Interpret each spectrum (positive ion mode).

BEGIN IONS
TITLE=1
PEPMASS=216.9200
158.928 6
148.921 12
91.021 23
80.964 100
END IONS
Reads as inorganic or metal-containing ion. A better scan would help confirm this. Eluted at 1.7 min.

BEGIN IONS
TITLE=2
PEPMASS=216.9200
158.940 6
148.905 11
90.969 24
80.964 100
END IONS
Reads as inorganic or metal-containing ion. A better scan would help confirm this. Eluted at 1.8 min.

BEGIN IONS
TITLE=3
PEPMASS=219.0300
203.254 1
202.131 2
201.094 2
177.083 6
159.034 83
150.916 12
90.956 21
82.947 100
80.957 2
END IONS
Reads as inorganic or metal-containing ion. A better scan would help confirm this. Eluted at 1.8 min.

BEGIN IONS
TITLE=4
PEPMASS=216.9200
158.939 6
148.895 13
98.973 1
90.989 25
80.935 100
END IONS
Reads as inorganic or metal-containing ion. Eluted at 1.8 min.

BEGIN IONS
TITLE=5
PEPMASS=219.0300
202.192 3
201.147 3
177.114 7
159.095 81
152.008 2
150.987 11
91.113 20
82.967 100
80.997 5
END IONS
Reads as inorganic or metal-containing ion. A better scan would help confirm this. Eluted at 1.8 min.

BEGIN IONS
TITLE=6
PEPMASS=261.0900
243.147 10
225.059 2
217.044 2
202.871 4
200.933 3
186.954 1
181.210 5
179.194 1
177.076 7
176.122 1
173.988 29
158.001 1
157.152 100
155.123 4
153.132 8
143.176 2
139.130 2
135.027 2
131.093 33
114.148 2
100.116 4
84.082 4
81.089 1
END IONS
The ion is C8H18N2NaO4S+. A better scan would help confirm this. Some main peaks are unassigned, so the spectrum may be mixed. Eluted at 1.8 min.

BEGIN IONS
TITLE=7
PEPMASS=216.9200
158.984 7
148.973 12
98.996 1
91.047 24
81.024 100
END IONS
Reads as inorganic or metal-containing ion. A better scan would help confirm this. Eluted at 1.8 min.

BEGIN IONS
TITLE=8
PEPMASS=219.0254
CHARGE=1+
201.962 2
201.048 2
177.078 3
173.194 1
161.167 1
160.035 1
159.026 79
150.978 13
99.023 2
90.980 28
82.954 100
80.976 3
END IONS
Reads as inorganic or metal-containing ion. A better scan would help confirm this. Eluted at 1.8 min.

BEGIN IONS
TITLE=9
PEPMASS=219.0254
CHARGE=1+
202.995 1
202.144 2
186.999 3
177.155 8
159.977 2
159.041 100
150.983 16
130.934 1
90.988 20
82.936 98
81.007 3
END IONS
Reads as inorganic or metal-containing ion. A better scan would help confirm this. Eluted at 1.8 min.

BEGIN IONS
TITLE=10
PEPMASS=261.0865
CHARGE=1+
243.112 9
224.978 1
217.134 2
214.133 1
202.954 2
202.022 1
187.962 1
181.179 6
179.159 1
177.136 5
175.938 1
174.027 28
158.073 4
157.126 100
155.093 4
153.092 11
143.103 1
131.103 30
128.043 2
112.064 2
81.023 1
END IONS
The ion is C8H18N2NaO4S+. A better scan would help confirm this. Some main peaks are unassigned, so the spectrum may be mixed. Eluted at 1.8 min.

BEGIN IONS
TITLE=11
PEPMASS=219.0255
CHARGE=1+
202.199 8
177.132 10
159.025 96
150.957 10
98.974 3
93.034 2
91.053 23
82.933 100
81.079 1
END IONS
Reads as inorganic or metal-containing ion. A better scan would help confirm this. Eluted at 1.8 min.

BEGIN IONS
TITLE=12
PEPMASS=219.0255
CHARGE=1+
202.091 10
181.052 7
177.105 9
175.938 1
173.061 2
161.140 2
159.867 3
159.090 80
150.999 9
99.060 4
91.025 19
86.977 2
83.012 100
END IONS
Reads as inorganic or metal-containing ion. A better scan would help confirm this. Eluted at 1.8 min.

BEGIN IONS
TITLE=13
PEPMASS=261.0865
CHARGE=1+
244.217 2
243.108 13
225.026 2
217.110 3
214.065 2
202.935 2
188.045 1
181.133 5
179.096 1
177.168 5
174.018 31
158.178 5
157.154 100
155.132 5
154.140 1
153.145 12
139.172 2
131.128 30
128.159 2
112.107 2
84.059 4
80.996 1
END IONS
The ion is C8H18N2NaO4S+. A better scan would help confirm this. Some main peaks are unassigned, so the spectrum may be mixed. Eluted at 1.8 min.

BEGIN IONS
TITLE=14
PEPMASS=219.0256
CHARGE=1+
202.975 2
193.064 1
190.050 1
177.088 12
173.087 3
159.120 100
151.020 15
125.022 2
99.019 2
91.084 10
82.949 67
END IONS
Reads as inorganic or metal-containing ion. A better scan would help confirm this. Eluted at 1.9 min.

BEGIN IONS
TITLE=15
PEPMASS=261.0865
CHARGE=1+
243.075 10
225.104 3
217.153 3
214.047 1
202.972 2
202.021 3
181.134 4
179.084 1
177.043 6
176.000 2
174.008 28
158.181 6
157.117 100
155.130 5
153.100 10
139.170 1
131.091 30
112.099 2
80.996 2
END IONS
The ion is C8H18N2NaO4S+. A better scan would help confirm this. Eluted at 1.9 min.

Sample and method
Sample origin: Homo sapiens
MS platform: LTQ Orbitrap Velos (Thermo Scientific)
Preparation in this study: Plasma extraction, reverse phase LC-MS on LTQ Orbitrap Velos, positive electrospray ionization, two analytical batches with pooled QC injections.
Material: maternal plasma
Study: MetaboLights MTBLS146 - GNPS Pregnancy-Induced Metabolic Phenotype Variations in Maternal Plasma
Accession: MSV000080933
